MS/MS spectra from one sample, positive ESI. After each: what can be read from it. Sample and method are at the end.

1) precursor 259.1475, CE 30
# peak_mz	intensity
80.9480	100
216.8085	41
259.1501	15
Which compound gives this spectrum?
Ion formula probably C12H23N2O2S+. Another ion of the same compound would help confirm this. tR 3 s.

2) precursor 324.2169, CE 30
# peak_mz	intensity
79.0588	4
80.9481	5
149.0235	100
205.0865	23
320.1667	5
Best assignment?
C18H30NO4+; most likely C18H26O4 as [M+NH4]+. No structure assigned. Likely class: Benzene and substituted derivatives. Estimated probability 0.98. tR 4 s.
Ranked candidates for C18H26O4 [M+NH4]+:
1-O-butyl 2-O-hexyl benzene-1,2-dicarboxylate, CCCCCCOC(=O)c1ccccc1C(=O)OCCCC: 12%
something else: 88%

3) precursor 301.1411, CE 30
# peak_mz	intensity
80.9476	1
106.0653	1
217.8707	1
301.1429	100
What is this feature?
The ion is C16H22NaO4+. Another ion of the same compound would help confirm this. tR 5 s.

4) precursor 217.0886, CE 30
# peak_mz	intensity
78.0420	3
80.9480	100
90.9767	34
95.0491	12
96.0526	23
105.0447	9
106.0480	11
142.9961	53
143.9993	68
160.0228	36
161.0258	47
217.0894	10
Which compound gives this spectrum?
Precursor loses C4H8 to 161.0258. By mass alone: 95.0491 C6H7O+. The spectrum may be mixed. tR 5 s.

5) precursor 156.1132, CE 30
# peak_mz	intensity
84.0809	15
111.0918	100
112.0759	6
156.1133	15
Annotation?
C7H14N3O+; most likely C7H13N3O as [M+H]+. No structure assigned. Likely class: Carboxylic acids and derivatives. Estimated probability 0.71. tR 6 s.

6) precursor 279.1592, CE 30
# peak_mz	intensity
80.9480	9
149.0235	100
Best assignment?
Tentatively Dibutyl phthalate, CCCCOC(=O)c1ccccc1C(=O)OCCCC or a related isomer (C16H22O4, [M+H]+). Likely class: Benzene and substituted derivatives. Estimated probability 0.52. tR 6 s.
Ranked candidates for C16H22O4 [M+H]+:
Dibutyl phthalate, CCCCOC(=O)c1ccccc1C(=O)OCCCC: 47%
Diisobutyl phthalate, CC(C)COC(=O)c1ccccc1C(=O)OCC(C)C: 3%
something else: 50%

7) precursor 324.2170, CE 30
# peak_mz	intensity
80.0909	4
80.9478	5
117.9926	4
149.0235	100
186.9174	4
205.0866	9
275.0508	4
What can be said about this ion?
C18H30NO4+; most likely C18H26O4 as [M+NH4]+. No structure assigned. Likely class: Benzene and substituted derivatives. Estimated probability 0.97. tR 7 s.
Ranked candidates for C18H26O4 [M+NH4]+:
1-O-butyl 2-O-hexyl benzene-1,2-dicarboxylate, CCCCCCOC(=O)c1ccccc1C(=O)OCCCC: 12%
something else: 88%

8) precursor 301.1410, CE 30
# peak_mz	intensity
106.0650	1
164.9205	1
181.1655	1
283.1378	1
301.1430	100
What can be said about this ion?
The ion is C16H22NaO4+. Another ion of the same compound would help confirm this. tR 7 s.

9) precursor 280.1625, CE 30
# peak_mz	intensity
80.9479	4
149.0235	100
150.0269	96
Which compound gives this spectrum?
C16H23O4+; most likely C16H22O4 as [M+H]+. No structure assigned. Likely class: Benzene and substituted derivatives. What was isolated is the M+1 isotope of that ion. Estimated probability 0.71. tR 8 s.

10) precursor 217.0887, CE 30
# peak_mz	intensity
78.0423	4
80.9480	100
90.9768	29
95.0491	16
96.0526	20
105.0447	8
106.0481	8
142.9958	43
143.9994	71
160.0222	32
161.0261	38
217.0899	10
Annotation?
Precursor loses C4H8 to 161.0261. By mass alone: 95.0491 C6H7O+. tR 8 s.

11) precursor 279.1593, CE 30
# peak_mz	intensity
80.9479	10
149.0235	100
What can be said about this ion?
C16H23O4+; most likely C16H22O4 as [M+H]+. No structure assigned. Likely class: Benzene and substituted derivatives. Estimated probability 0.77. tR 9 s.
Ranked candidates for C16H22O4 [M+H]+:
Dibutyl phthalate, CCCCOC(=O)c1ccccc1C(=O)OCCCC: 41%
Diisobutyl phthalate, CC(C)COC(=O)c1ccccc1C(=O)OCC(C)C: 6%
Octyl hydrogen phthalate, CCCCCCCCOC(=O)c1ccccc1C(=O)O: 5%
something else: 48%

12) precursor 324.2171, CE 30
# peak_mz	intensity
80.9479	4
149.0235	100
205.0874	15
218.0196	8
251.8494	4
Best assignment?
C18H30NO4+; most likely C18H26O4 as [M+NH4]+. No structure assigned. Likely class: Benzene and substituted derivatives. Estimated probability 0.98. tR 9 s.
Ranked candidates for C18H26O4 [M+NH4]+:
1-O-butyl 2-O-hexyl benzene-1,2-dicarboxylate, CCCCCCOC(=O)c1ccccc1C(=O)OCCCC: 12%
something else: 88%

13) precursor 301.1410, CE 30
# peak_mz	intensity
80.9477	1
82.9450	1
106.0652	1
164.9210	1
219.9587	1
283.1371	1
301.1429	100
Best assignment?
The ion is C16H22NaO4+. Another ion of the same compound would help confirm this. tR 10 s.

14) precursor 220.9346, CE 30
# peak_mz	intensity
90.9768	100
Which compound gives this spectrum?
Likely inorganic or metal-containing ion. Estimated probability 0.65. tR 10 s.

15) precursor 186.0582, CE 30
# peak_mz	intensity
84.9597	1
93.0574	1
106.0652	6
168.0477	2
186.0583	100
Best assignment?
Ion formula probably C8H12NO2S+. This spectrum alone may not be enough to confirm it. Estimated probability 0.59. tR 11 s.

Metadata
Sample origin: Arabidopsis thaliana
Instrument: Thermo Q Exactive HF hybrid Orbitrap
Material: plant tissue
Method: lipidomics, CSH C18, positive mode
Project: Arabidopsis Nit1 knockout metabolomics
